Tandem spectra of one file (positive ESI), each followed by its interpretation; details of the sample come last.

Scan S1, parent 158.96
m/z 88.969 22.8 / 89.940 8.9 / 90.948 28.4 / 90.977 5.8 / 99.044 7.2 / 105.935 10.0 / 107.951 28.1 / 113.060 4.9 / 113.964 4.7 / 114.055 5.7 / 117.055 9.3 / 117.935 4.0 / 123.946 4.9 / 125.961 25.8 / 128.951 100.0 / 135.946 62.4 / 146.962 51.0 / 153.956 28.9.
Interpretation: Reads as inorganic or metal-containing ion. RT 14.5 min.

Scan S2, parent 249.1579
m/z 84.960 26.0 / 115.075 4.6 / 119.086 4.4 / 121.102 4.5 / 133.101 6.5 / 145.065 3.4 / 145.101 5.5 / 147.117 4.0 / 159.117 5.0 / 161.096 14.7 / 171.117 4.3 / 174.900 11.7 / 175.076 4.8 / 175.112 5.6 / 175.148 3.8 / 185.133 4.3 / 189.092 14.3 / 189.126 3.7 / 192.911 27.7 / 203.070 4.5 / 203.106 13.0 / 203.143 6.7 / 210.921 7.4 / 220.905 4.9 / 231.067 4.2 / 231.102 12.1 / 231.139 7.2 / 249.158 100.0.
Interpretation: By mass alone: 147.117 C11H15+, 145.101 C11H13+, 121.102 C9H13+, 115.075 C6H11O2+. RT 13.9 min.

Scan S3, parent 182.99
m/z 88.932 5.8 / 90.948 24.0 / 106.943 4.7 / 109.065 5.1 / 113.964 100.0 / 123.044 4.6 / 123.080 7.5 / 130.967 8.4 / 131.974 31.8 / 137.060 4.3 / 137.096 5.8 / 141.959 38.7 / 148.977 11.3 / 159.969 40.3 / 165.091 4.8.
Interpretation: Reads as inorganic or metal-containing ion. RT 14.2 min.

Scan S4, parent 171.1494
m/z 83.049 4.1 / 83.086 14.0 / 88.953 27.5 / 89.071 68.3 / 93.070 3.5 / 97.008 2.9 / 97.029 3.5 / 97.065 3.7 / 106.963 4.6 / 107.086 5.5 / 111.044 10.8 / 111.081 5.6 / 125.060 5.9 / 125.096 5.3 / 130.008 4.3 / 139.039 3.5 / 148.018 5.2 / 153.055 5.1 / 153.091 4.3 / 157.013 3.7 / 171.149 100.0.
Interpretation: By mass alone: 125.096 C8H13O+, 111.081 C7H11O+, 89.071 C3H9N2O+, 83.086 C6H11+, 83.049 C5H7O+. RT 14.7 min.

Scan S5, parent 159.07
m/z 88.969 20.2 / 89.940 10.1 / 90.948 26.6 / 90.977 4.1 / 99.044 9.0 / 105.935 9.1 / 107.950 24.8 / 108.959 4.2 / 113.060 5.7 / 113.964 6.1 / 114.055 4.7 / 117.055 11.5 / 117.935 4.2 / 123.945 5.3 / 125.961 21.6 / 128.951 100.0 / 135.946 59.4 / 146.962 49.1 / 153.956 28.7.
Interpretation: Reads as inorganic or metal-containing ion. This scan alone may not settle the call. RT 14.5 min.

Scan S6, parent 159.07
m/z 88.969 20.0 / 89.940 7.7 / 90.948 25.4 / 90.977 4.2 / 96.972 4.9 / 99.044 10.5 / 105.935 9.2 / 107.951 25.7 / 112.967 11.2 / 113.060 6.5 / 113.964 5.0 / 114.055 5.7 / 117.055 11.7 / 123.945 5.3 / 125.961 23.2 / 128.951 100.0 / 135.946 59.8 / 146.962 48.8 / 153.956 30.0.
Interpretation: Reads as inorganic or metal-containing ion. RT 15.0 min.

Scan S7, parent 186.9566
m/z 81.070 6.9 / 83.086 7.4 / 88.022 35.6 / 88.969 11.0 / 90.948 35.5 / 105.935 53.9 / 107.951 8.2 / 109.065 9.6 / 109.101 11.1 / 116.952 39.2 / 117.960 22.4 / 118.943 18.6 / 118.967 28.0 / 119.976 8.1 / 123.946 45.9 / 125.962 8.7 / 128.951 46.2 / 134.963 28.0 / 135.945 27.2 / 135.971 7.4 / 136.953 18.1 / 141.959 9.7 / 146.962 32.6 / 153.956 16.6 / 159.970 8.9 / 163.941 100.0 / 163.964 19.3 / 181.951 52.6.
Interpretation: Reads as inorganic or metal-containing ion. RT 13.9 min.

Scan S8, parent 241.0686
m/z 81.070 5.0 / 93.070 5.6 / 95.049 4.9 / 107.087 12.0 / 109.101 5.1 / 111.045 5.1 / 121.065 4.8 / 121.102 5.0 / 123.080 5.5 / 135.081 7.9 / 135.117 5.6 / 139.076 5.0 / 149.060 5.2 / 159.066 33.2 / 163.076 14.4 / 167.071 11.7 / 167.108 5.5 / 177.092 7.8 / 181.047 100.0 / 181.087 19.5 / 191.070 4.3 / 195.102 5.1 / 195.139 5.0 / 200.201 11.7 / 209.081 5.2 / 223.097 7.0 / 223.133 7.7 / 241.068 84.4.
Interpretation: By mass alone: 159.066 C7H11O4+, 111.045 C6H7O2+, 81.070 C6H9+. RT 14.7 min.

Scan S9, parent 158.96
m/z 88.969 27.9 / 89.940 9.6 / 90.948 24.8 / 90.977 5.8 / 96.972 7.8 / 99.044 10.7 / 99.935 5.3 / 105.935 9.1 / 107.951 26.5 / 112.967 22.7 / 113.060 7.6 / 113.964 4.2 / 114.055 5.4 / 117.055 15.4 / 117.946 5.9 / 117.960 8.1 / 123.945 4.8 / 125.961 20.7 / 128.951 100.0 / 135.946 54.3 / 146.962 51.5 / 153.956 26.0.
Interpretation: Reads as inorganic or metal-containing ion. RT 14.9 min.

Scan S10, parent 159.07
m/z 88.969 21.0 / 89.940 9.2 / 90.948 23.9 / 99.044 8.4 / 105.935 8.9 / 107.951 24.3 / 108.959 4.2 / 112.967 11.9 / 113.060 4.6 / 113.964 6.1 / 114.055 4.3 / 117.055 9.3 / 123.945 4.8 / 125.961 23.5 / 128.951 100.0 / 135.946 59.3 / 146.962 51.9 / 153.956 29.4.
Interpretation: Reads as inorganic or metal-containing ion. RT 14.1 min.

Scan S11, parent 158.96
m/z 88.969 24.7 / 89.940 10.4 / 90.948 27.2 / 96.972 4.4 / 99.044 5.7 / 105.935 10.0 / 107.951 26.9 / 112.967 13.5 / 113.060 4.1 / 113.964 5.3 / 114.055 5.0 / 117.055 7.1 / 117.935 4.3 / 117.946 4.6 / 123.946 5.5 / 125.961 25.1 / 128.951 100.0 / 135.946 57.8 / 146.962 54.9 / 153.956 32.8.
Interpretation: Reads as inorganic or metal-containing ion. RT 13.9 min.

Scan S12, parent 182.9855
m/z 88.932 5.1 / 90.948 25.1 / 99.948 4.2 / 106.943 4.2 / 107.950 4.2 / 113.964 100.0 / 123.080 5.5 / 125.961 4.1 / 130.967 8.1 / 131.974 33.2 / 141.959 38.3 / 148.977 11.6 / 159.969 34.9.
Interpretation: Reads as inorganic or metal-containing ion. RT 13.9 min.

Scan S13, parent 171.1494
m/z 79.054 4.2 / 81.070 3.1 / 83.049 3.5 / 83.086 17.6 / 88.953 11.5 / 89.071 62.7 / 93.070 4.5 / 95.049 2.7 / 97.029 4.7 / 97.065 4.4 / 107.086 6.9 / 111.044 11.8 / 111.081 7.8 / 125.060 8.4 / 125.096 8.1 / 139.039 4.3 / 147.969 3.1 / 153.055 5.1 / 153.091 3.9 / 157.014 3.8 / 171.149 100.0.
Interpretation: By mass alone: 125.096 C8H13O+, 111.081 C7H11O+, 97.065 C6H9O+, 89.071 C3H9N2O+, 83.086 C6H11+. RT 14.2 min.

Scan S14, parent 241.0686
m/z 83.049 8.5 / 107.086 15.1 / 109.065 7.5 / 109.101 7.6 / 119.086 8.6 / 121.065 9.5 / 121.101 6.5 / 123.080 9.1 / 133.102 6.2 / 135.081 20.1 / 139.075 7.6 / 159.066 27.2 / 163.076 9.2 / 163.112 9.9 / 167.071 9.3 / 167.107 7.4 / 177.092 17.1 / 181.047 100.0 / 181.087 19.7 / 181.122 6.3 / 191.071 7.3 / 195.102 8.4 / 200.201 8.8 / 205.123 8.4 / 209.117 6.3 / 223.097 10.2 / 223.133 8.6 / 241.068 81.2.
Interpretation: By mass alone: 159.066 C7H11O4+, 123.080 C8H11O+, 109.065 C7H9O+, 83.049 C5H7O+. RT 14.0 min.

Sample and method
Source given for the study: environmental samples
Instrument: Q Exactive
Study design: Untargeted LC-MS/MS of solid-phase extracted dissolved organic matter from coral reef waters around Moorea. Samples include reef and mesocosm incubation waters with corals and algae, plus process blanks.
Setting: coral reef, Moorea
Material: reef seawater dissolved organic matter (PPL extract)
Extract: solid-phase extraction (PPL)
Data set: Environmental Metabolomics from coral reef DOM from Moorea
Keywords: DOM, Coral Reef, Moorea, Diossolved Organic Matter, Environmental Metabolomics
